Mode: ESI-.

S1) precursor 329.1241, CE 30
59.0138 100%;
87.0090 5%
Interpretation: Ion formula C15H21O8-; adduct and structure open. A better scan would help confirm this. Estimated probability 0.94. The spectrum may be mixed. Eluted at 124 s.
Peak formulas, by exact mass: m/z 87.0090 C3H3O3-; m/z 59.0138 C2H3O2-

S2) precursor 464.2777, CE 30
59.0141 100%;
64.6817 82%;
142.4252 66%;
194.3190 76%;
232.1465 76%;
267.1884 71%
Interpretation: Ion C22H43NO7P-, likely [M-H]- of C22H44NO7P; structure open. Class: Glycerophospholipids. A better scan would help confirm this. Estimated probability 0.85. The spectrum may be mixed. Eluted at 124 s.
Peak formulas, by exact mass: m/z 59.0141 C2H3O2-
Structure candidates for C22H44NO7P [M-H]-, most likely first: CCCCCCC=CCCCCCCCCC(=O)NCCOP(=O)(O)OCC(O)CO (in silico) (0.10); C=C(CCCCCC)CCCCCCCCC(=O)C(CN)OP(=O)(O)OCC(O)CO (0.03); other (0.87)

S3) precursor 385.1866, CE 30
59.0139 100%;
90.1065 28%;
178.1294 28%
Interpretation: Ion formula probably C19H29O8-. Estimated probability 0.54. The spectrum may be mixed. Eluted at 124 s.
Peak formulas, by exact mass: m/z 59.0139 C2H3O2-

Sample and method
Species: Caenorhabditis elegans
MS platform: Thermo Orbitrap ID-X Tribrid
Preparation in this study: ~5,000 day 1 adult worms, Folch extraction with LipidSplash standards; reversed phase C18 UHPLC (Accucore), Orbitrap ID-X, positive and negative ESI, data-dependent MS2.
Material: whole worms (day 1 adults)
Time: day 1 adult
Method: negative mode lipidomics, C18
Genotype: wild type
Medium: NGM plates with OP50, 51 mM NaCl
Project: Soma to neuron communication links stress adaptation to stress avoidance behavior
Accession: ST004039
